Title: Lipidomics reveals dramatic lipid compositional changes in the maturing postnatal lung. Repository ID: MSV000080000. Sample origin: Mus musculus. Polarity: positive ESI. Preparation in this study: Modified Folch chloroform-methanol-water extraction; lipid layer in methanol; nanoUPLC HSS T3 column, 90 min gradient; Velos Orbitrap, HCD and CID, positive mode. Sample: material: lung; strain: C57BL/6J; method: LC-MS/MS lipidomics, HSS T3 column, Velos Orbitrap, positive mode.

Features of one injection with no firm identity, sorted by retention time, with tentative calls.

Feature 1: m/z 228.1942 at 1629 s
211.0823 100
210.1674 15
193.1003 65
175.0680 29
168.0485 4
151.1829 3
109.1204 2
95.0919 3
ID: The ion is C13H26NO2+. A better scan would help confirm this. Much of the strong signal is not assigned to this ion.

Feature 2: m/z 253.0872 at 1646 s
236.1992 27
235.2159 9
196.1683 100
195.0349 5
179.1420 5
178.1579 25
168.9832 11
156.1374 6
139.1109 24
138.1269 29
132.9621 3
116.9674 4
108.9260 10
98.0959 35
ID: By mass alone: 139.1109 C9H15O+.

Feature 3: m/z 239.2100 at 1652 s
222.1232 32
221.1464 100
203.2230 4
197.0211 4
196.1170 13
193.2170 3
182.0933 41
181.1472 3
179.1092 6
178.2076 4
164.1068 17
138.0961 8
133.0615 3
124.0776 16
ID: The ion is C14H27N2O+. A better scan would help confirm this. Much of the strong signal is not assigned to this ion.
